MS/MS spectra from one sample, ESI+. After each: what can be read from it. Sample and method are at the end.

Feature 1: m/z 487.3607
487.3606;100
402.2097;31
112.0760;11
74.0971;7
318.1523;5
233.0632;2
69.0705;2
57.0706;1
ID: Best ion formula, uncertain: C25H52NaO7+. This ion alone may not settle the call. Eluted at 10.6 min.

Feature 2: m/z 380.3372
89.0602;100
57.0706;34 <C4H9+>
71.0862;29 <C5H11+>
133.0861;25
101.0965;17 <C6H13O+>
251.1853;14 <C12H27O5+ (C8H19N lost)>
145.1224;14 <C8H17O2+>
195.1227;11 <C8H19O5+ (C12H27N lost)>
55.0549;6 <C4H7+>
74.0971;5
107.0706;5 <C4H11O3+>
177.1122;5
73.0655;5 <C4H9O+>
83.0861;4 <C6H11+>
ID: [M+NH4]+ of C20H42O5; probably 3,6,9,12-Tetraoxatetracosan-1-ol, CCCCCCCCCCCCOCCOCCOCCOCCO or a near isomer. Class: Organooxygen compounds. Eluted at 10.6 min.
Candidates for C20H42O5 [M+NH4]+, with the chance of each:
- 3,6,9,12-Tetraoxatetracosan-1-ol, CCCCCCCCCCCCOCCOCCOCCOCCO, p=78%
- 2-[2-[2-[2-(5-methylundecoxy)ethoxy]ethoxy]ethoxy]ethanol, CCCCCCC(C)CCCCOCCOCCOCCOCCO, p=5%
- not listed, p=17%

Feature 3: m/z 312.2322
256.1695;100 <C17H22NO+ (C4H8 lost)>
200.1070;45 <C13H14NO+ (C8H16 lost)>
312.2311;43 <C21H30NO+ precursor>
57.0706;43 <C4H9+>
74.0971;7 <C4H12N+>
ID: Ion C21H30NO+, likely [M+H]+ of C21H29NO; structure open. Eluted at 10.7 min.

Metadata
Instrument: Q Exactive HF
Preparation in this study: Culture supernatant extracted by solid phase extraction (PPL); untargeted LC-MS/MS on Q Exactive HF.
Extract: solid phase extraction (PPL)
Material: culture supernatant
Dataset: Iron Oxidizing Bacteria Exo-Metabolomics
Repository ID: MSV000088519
